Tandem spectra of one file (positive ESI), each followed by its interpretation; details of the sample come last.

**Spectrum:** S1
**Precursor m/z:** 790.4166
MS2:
383.229 <100%>
229.154 <62%> (C11H21N2O3+)
261.124 <30%> (C14H17N2O3+)
286.177 <26%>
233.126 <22%> (C8H17N4O4+)
790.416 <20%> (C41H56N7O9+ (precursor))
384.230 <19%>
530.301 <14%>
136.075 <13%> (C8H10NO+)
230.157 <10%>
408.189 <10%>
155.081 <9%> (C7H11N2O2+)
217.137 <8%>
562.265 <7%>
505.247 <6%>
245.129 <6%> (C14H17N2O2+)
270.146 <5%>
337.220 <5%>
252.134 <5%> (C12H18N3O3+)
390.176 <5%>
120.082 <5%> (C8H10N+)
183.151 <5%> (C10H19N2O+)
627.337 <5%>
244.091 <4%>
234.132 <4%>
415.206 <4%>
287.178 <4%>
362.173 <3%>
Assignment: Likely CCC(C)C(NC(=O)C1CCCN1C(=O)CNC(=O)C1CCCN1C(=O)C(Cc1ccccc1)NC(=O)C1CCCN1C(=O)C(N)Cc1ccc(O)cc1)C(=O)O or a close isomer (C41H55N7O9, [M+H]+). Estimated probability 0.72. Observed at 3.0 min.
Candidates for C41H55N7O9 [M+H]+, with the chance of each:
- 0.72 CCC(C)C(NC(=O)C1CCCN1C(=O)CNC(=O)C1CCCN1C(=O)C(Cc1ccccc1)NC(=O)C1CCCN1C(=O)C(N)Cc1ccc(O)cc1)C(=O)O
- 0.28 not listed

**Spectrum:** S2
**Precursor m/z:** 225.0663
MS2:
179.060 <100%> (C12H7N2+ (loss of CH2O2))
207.054 <69%> (C13H7N2O+ (loss of H2O))
225.063 <24%> (C13H9N2O2+ (precursor))
180.071 <19%>
208.055 <18%>
197.078 <10%>
156.062 <9%>
178.046 <9%>
131.044 <8%>
170.066 <8%>
153.043 <8%>
171.052 <8%>
181.070 <8%>
184.079 <7%>
151.054 <6%> (C12H7+ (loss of CH2N2O2))
159.070 <6%>
222.084 <6%>
170.965 <5%>
Assignment: C13H8N2O2, seen as [M+H]+; assigned to phenazine-1-carboxylic acid, O=C(O)c1cccc2nc3ccccc3nc12. Likely class: Diazanaphthalenes. This scan alone may not settle the call. Estimated probability 0.91. Observed at 3.3 min.
Candidates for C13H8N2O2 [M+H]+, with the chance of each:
- 0.91 phenazine-1-carboxylic acid, O=C(O)c1cccc2nc3ccccc3nc12
- 0.09 not listed

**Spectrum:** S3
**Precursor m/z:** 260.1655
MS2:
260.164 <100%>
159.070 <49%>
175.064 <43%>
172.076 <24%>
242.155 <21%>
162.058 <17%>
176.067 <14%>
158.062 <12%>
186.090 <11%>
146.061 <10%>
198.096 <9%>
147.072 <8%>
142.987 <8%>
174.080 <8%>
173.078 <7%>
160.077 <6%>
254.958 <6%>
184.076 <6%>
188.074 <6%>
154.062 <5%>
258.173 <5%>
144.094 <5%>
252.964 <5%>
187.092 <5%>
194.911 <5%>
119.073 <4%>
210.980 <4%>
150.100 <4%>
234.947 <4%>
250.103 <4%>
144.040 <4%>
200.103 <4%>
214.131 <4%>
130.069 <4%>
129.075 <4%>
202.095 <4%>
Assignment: Probably not a sample metabolite as such: calcium adduct ion, CaC15H26N+. Estimated probability 0.70. Observed at 3.2 min.

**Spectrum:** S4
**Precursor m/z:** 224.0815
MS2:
179.060 <100%> (C12H7N2+ (loss of CH3NO))
207.055 <45%> (C13H7N2O+ (loss of NH3))
170.059 <13%> (C11H8NO+ (loss of C2H2N2))
180.056 <13%> (C11H6N3+ (loss of C2H4O))
197.076 <12%>
208.053 <9%>
152.048 <9%> (C11H6N+ (loss of C2H4N2O))
188.977 <7%>
171.057 <7%> (C10H7N2O+ (loss of C3H3N))
114.132 <6%>
172.980 <6%>
176.993 <6%>
178.029 <6%>
153.049 <5%>
188.066 <5%>
174.981 <5%>
220.094 <4%>
128.048 <4%> (C9H6N+ (loss of C4H4N2O))
148.084 <4%>
112.977 <4%>
181.078 <4%>
179.162 <4%>
Assignment: [M+H]+ of C13H9N3O, probably phenazine-1-carboxamide, NC(=O)c1cccc2nc3ccccc3nc12. Likely class: Diazanaphthalenes. This scan alone may not settle the call. Estimated probability 0.85. Observed at 2.9 min.
Candidates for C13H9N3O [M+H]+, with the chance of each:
- 0.85 phenazine-1-carboxamide, NC(=O)c1cccc2nc3ccccc3nc12
- 0.15 not listed

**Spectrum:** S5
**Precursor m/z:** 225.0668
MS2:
179.062 <100%> (C12H7N2+ (loss of CH2O2))
207.054 <40%> (C13H7N2O+ (loss of H2O))
180.068 <14%>
178.040 <12%>
197.073 <12%> (C12H9N2O+ (loss of CO))
152.051 <9%> (C11H6N+ (loss of C2H3NO2))
190.998 <7%>
132.978 <7%>
184.076 <6%>
184.968 <5%>
187.089 <5%>
120.049 <5%>
153.051 <4%>
215.046 <4%>
Assignment: [M+H]+ of C13H8N2O2, probably phenazine-1-carboxylic acid, O=C(O)c1cccc2nc3ccccc3nc12. Likely class: Diazanaphthalenes. Estimated probability 0.89. Observed at 3.2 min.
Candidates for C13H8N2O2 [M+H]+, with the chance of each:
- 0.89 phenazine-1-carboxylic acid, O=C(O)c1cccc2nc3ccccc3nc12
- 0.11 not listed

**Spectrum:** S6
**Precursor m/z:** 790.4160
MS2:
383.229 <100%>
229.157 <81%>
790.415 <29%> (C41H56N7O9+ (precursor))
261.122 <26%>
286.174 <25%>
530.300 <22%>
384.238 <20%>
155.083 <18%>
230.154 <14%> (C15H20NO+)
233.132 <14%> (C18H17+)
217.133 <12%> (C13H17N2O+)
136.076 <12%> (C8H10NO+)
337.219 <9%>
531.299 <8%>
408.185 <7%>
127.091 <7%>
245.128 <7%> (C14H17N2O2+)
287.178 <6%>
562.262 <6%>
390.187 <6%>
234.135 <6%>
627.351 <5%>
120.089 <5%>
385.228 <5%>
365.222 <4%>
270.147 <4%>
302.151 <4%>
262.129 <4%>
502.435 <3%>
252.135 <3%>
383.091 <3%>
409.198 <3%>
Assignment: Tentatively CCC(C)C(NC(=O)C1CCCN1C(=O)CNC(=O)C1CCCN1C(=O)C(Cc1ccccc1)NC(=O)C1CCCN1C(=O)C(N)Cc1ccc(O)cc1)C(=O)O or a related isomer (C41H55N7O9, [M+H]+). This scan alone may not settle the call. Estimated probability 0.53. Observed at 3.0 min.
Candidates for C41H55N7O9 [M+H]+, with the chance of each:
- 0.53 CCC(C)C(NC(=O)C1CCCN1C(=O)CNC(=O)C1CCCN1C(=O)C(Cc1ccccc1)NC(=O)C1CCCN1C(=O)C(N)Cc1ccc(O)cc1)C(=O)O
- 0.47 not listed

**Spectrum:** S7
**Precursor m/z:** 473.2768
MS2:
229.155 <100%> (C11H21N2O3+)
217.136 <37%> (C13H17N2O+)
230.157 <25%>
245.131 <16%>
70.068 <13%>
246.141 <8%>
211.143 <8%> (C11H19N2O2+)
183.147 <8%>
294.134 <7%> (C15H20NO5+)
333.652 <7%>
455.167 <7%>
250.133 <7%> (C16H16N3+)
247.053 <6%>
310.146 <6%>
195.107 <6%> (C5H15N4O4+)
218.141 <6%>
381.426 <6%>
235.142 <5%>
308.148 <5%> (C16H22NO5+)
333.198 <5%> (C22H25N2O+)
120.080 <5%> (C8H10N+)
173.106 <5%> (C11H13N2+)
387.073 <5%>
202.077 <5%>
383.208 <5%> (C21H27N4O3+ (loss of C4H10O2))
146.059 <4%> (C9H8NO+)
331.211 <4%> (C18H27N4O2+)
341.157 <4%>
376.216 <4%>
231.152 <4%> (C14H19N2O+)
378.171 <4%>
116.074 <4%>
143.154 <4%> (C8H19N2+)
248.051 <4%>
268.107 <4%> (C15H14N3O2+)
275.103 <4%> (C14H15N2O4+)
Assignment: Likely formula C25H36N4O5 ([M+H]+, ion C25H37N4O5+). This scan alone may not settle the call. Estimated probability 0.91. Observed at 2.8 min.
Candidates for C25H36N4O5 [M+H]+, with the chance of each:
- 0.17 CCC(C)C(NC(=O)C1CCCN1C(=O)C(Cc1ccccc1)NC(=O)C1CCCN1)C(=O)O (in silico)
- 0.03 CC(C)CC(NC(=O)C1CCCN1C(=O)C(Cc1ccccc1)NC(=O)C1CCCN1)C(=O)O (in silico)
- 0.80 not listed

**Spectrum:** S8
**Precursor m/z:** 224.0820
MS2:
179.060 <100%> (C12H7N2+ (loss of CH3NO))
207.056 <49%> (C13H7N2O+ (loss of NH3))
181.079 <23%>
180.063 <20%>
208.061 <14%>
152.047 <10%>
196.084 <10%>
197.075 <9%>
224.085 <9%>
153.050 <8%>
171.049 <7%>
120.049 <4%>
206.061 <4%>
119.069 <4%>
170.064 <4%>
122.965 <3%>
164.045 <3%>
130.047 <3%>
198.074 <3%>
104.961 <3%>
116.094 <3%>
Assignment: [M+H]+ of C13H9N3O, probably phenazine-1-carboxamide, NC(=O)c1cccc2nc3ccccc3nc12. Likely class: Diazanaphthalenes. This scan alone may not settle the call. Estimated probability 0.86. Observed at 3.1 min.
Candidates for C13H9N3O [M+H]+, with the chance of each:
- 0.86 phenazine-1-carboxamide, NC(=O)c1cccc2nc3ccccc3nc12
- 0.14 not listed

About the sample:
Organism: Pseudomonas aeruginosa
Acquired on: microTOF LC
Extract: ethyl acetate/methanol
Strain: PA14
Genotype: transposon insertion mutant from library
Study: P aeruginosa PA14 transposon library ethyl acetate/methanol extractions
Tags: proteomics
